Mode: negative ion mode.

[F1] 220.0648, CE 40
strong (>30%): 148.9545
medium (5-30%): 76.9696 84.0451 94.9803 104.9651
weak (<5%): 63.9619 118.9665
Likely formula C8H15NO4S ([M-H]-, ion C8H14NO4S-). Some main peaks are unassigned, so the spectrum may be mixed. Retention time: 5.8 min.

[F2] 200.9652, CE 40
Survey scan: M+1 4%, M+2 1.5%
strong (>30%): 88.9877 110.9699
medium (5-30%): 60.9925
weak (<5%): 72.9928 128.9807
Reads as inorganic or metal-containing ion. Estimated probability 0.80. Retention time: 5.8 min.

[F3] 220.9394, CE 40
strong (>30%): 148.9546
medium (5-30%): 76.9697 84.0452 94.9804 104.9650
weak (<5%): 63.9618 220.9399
Reads as inorganic or metal-containing ion. Estimated probability 0.80. Retention time: 5.8 min.

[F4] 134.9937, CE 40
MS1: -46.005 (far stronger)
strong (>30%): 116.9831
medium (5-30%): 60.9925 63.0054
Best ion formula, uncertain: C3H3O6-. Estimated probability 0.51. Retention time: 5.8 min.
Assigned peaks: 60.9925 CHO3- loss of C2H2O3; 116.9831 C3HO5- loss of H2O

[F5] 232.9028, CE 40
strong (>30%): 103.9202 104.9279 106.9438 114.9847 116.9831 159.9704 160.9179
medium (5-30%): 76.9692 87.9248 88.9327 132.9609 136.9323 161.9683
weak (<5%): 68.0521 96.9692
Reads as inorganic or metal-containing ion. Estimated probability 0.80. Retention time: 5.8 min.

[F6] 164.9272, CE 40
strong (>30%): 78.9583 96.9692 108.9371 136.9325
Reads as inorganic or metal-containing ion. Estimated probability 0.80. Retention time: 5.8 min.

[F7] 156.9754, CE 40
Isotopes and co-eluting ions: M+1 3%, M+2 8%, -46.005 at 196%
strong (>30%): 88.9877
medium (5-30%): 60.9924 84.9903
Reads as magnesium adduct ion (MgC5H2O3Na-). Estimated probability 0.51. Retention time: 5.8 min.

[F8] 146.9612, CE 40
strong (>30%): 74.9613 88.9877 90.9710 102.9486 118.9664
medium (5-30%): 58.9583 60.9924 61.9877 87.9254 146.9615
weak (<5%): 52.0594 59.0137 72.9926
Reads as inorganic or metal-containing ion. Estimated probability 0.80. The spectrum may be mixed. Retention time: 5.8 min.

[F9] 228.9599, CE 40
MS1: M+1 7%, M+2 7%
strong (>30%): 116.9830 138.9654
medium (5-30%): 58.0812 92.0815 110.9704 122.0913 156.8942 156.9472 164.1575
Reads as inorganic or metal-containing ion. Estimated probability 0.80. Retention time: 5.9 min.

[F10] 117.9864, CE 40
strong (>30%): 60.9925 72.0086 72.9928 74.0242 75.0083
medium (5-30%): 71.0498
Best ion formula, uncertain: C3HO5-. The selected precursor is its M+1 isotope peak. The spectrum may be mixed. Retention time: 5.9 min.

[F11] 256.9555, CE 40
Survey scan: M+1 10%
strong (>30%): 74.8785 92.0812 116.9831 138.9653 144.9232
Reads as inorganic or metal-containing ion. Estimated probability 0.80. Retention time: 5.9 min.

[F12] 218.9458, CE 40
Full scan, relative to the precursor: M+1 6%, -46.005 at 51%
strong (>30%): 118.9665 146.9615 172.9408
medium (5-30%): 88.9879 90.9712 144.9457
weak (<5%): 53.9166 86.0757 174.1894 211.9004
Reads as inorganic or metal-containing ion. Estimated probability 0.80. Retention time: 5.9 min.

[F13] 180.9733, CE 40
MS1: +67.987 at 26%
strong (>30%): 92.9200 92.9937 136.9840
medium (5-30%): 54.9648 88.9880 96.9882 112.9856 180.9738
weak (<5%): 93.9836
Reads as inorganic or metal-containing ion. Estimated probability 0.80. Retention time: 5.9 min.

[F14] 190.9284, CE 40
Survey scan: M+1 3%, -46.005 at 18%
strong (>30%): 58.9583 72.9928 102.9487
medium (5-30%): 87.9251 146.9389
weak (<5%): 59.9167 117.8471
Reads as inorganic or metal-containing ion. Estimated probability 0.80. Retention time: 5.9 min.

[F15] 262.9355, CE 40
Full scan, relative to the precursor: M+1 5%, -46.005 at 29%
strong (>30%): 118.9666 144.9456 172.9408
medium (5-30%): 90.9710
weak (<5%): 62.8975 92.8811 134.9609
Reads as inorganic or metal-containing ion. Estimated probability 0.80. Retention time: 5.9 min.

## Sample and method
Species: Canis lupus familiaris
Acquired on: Thermo Q Exactive Orbitrap
Material: serum
This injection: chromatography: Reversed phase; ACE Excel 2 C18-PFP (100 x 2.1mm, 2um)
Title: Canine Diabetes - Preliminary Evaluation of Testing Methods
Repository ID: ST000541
